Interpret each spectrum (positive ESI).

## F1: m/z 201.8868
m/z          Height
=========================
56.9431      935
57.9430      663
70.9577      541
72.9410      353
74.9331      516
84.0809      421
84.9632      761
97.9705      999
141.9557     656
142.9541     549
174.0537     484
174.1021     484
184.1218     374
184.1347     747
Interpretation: No annotation. Retention 22.7 min.

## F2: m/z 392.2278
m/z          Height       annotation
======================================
71.0876      38
113.0596     154          C6H9O2+
149.0238     999          C8H5O3+
150.0278     513
167.0353     55           C8H7O4+
268.9986     53
359.0889     37
Interpretation: Tentatively C=C(C)C(=O)OCCOCCOCCOCCOCCOC(=O)C(=C)C (C18H30O8, [M+NH4]+). This scan alone may not settle the call. Confidence 0.66. Retention 22.9 min.
Candidates for C18H30O8 [M+NH4]+, with the chance of each: C=C(C)C(=O)OCCOCCOCCOCCOCCOC(=O)C(=C)C 66% | none of these 34%

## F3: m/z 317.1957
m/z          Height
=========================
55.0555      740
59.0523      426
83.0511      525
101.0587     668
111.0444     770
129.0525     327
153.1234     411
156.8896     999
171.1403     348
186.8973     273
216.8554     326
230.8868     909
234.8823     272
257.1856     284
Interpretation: Low-mass fragments fit 55.0555 C4H7+. Retention 22.9 min.

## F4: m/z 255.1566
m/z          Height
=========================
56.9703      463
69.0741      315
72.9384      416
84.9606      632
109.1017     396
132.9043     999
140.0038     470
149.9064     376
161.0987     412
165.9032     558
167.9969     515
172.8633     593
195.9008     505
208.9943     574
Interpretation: Unassigned. Retention 23.0 min.

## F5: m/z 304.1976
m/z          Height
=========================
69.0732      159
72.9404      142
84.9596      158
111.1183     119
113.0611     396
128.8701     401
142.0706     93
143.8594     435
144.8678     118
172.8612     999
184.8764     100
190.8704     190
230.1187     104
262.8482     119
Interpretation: Low-mass fragments fit 113.0611 C6H9O2+. Retention 23.0 min.

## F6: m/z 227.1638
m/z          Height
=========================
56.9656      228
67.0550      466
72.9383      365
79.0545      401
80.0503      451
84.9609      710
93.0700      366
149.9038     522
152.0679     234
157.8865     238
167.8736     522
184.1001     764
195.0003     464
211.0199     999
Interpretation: Ion formula probably C13H23O3+. Much of the strong signal is not assigned to this ion. Retention 23.0 min.

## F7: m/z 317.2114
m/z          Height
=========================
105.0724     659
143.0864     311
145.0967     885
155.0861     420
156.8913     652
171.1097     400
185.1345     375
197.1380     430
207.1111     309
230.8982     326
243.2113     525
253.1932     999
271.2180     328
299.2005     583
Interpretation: Ion formula C20H29O3+; adduct and structure open. Much of the strong signal is not assigned to this ion. Retention 23.2 min.

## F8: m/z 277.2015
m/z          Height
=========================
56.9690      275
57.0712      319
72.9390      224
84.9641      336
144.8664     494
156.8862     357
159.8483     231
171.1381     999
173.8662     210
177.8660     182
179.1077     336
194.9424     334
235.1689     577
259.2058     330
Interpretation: No confident match or formula. Retention 23.4 min.

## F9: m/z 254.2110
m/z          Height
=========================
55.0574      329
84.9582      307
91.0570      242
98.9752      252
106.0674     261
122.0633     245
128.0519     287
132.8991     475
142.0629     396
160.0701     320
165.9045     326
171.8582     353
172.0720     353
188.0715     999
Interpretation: Ion formula probably C15H28NO2+. Much of the strong signal is not assigned to this ion. Retention 23.6 min.

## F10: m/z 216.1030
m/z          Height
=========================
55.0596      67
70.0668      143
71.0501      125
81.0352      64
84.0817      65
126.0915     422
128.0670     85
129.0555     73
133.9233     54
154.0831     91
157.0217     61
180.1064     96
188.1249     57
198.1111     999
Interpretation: Low-mass fragments fit 84.0817 C5H10N+, 71.0501 C4H7O+. Retention 23.6 min.

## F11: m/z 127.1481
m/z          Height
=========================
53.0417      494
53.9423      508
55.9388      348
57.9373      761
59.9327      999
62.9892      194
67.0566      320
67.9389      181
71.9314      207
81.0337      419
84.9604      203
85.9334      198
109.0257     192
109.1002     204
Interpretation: Not annotated. Retention 23.8 min.

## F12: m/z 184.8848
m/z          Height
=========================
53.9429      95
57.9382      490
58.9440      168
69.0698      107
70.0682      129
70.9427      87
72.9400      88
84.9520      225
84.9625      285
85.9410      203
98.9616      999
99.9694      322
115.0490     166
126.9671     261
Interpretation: Reads as inorganic or metal-containing ion. Confidence 0.80. Retention 23.9 min.

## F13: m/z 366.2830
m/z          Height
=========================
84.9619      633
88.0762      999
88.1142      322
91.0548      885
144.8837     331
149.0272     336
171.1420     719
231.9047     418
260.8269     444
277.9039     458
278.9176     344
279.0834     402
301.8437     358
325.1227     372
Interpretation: Low-mass fragments fit 91.0548 C7H7+, 88.0762 C4H10NO+. Retention 23.9 min.

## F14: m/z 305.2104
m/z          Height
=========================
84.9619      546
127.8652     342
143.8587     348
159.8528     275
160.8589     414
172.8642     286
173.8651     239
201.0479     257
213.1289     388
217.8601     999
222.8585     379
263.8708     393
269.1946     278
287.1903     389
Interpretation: Unknown. Retention 24.0 min.

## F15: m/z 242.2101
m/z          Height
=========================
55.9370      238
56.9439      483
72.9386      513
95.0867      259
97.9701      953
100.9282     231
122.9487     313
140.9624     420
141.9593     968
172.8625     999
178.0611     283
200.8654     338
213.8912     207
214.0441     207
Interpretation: Ion formula probably C14H28NO2+. This scan alone may not settle the call. Much of the strong signal is not assigned to this ion. Retention 24.1 min.

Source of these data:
Source given for the study: vinegar
Acquired on: Agilent 5977B,  TripleTOF5600
Sample: material: commercial vinegar
Dataset: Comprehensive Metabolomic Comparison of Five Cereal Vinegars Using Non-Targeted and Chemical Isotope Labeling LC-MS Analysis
